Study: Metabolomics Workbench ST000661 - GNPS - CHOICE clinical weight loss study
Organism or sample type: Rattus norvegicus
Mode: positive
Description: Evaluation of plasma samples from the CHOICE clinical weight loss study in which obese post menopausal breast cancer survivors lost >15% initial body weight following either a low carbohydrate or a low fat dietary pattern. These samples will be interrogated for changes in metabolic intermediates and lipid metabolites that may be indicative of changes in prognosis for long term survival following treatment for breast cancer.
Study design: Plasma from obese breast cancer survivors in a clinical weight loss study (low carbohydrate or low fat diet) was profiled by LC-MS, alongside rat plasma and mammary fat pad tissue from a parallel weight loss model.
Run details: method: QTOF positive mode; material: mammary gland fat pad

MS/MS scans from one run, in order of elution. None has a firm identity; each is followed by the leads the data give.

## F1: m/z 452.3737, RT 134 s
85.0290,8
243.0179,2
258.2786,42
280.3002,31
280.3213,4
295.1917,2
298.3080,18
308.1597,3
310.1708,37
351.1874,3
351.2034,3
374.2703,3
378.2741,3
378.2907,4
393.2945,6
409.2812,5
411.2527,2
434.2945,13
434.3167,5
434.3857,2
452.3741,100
Best ion formula, uncertain: C27H50NO4+.

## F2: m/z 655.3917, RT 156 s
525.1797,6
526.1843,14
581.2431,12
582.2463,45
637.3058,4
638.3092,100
Best ion formula, uncertain: C33H61NaO9P+. This ion alone may not settle the call. Some main peaks are unassigned, so the spectrum may be mixed.

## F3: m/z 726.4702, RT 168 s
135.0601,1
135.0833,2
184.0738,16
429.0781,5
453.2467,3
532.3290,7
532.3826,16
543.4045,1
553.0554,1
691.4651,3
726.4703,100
Likely the lipid PS O-33:5 (C39H68NO9P, [M+H]+).

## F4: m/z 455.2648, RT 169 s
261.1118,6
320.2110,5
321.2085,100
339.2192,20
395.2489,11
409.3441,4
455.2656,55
Tentative formulas, best first: C25H35N4O4+, score 0.17.

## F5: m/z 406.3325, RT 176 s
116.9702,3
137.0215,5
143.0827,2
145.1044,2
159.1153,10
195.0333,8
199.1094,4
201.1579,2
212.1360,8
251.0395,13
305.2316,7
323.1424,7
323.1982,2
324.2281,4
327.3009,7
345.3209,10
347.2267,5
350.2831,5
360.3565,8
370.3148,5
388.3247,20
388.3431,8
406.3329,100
Best ion formula, uncertain: C25H44NO3+. A better scan would help confirm this.

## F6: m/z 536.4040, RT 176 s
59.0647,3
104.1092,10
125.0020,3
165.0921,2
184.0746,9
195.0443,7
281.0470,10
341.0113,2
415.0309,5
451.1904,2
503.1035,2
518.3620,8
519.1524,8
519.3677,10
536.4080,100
The ion is C28H59NO6P+. A better scan would help confirm this.

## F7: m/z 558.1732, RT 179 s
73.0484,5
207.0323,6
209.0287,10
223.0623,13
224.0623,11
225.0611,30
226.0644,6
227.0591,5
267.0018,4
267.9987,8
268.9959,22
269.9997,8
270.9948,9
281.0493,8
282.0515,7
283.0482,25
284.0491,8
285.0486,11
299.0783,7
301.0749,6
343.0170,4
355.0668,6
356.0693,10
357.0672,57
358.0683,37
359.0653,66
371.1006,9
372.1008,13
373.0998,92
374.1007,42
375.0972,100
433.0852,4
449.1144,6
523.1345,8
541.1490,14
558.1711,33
Losses from the precursor: NH3 to 541.1490. Tentative formulas, best first: C27H32N3O6S2+, score 0.14.

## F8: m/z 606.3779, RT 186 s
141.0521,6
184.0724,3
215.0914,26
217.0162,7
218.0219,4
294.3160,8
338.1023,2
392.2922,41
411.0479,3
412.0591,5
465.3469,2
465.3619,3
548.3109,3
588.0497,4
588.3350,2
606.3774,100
Tentative formulas, best first: C37H52NO6+, score 0.19.

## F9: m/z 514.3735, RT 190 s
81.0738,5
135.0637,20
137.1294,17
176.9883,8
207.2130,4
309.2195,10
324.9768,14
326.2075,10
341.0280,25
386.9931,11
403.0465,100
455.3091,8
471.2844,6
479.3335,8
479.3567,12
Best ion formula, uncertain: C28H52NO7+.

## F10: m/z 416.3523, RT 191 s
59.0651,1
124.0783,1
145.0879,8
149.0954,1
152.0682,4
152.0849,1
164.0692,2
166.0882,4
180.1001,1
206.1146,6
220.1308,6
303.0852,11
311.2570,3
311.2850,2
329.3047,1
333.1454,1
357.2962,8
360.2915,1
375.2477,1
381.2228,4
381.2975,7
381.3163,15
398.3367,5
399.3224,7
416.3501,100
Best ion formula, uncertain: C27H46NO2+.

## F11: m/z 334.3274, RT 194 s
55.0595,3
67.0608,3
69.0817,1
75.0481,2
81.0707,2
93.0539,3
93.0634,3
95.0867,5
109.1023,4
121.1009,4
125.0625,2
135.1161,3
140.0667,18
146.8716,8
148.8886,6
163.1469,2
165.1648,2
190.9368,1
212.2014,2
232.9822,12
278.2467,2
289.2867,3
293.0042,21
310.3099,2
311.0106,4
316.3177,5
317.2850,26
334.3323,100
Losses from the precursor: H2O to 316.3177. Fragments with one fitting formula: 121.1009 C9H13+, 109.1023 C8H13+, 95.0867 C7H11+, 93.0539 C3H9O3+, 81.0707 C6H9+.

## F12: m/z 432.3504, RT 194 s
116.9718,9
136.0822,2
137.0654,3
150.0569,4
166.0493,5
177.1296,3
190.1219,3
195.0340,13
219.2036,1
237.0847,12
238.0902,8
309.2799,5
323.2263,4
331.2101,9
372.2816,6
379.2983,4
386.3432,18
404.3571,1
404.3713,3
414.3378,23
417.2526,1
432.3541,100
Tentative formulas, best first: C24H50NO3S+, score 0.75. The first would be C24H49NO3S as [M+H]+. Under C24H50NO3S+: fragments: 414.3378 C24H48NO2S+, 404.3571 C23H50NO2S+, 386.3432 C23H48NOS+, 309.2799 C20H37O2+.

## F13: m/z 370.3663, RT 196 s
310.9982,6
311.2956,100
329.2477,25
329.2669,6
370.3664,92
Tentative formulas, best first: C23H48NO2+, score 0.49.

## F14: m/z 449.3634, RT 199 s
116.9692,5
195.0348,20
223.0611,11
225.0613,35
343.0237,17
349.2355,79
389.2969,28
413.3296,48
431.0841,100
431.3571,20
Best ion formula, uncertain: C28H49O4+.

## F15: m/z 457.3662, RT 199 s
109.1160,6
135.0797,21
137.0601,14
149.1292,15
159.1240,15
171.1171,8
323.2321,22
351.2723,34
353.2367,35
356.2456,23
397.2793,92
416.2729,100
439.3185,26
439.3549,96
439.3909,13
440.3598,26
Losses from the precursor: H2O to 439.3549. Fragments with one fitting formula: 171.1171 C13H15+.

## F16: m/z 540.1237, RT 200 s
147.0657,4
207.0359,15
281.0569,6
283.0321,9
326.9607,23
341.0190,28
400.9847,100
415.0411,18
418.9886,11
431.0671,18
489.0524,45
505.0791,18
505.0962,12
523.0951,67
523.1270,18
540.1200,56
Unknown.
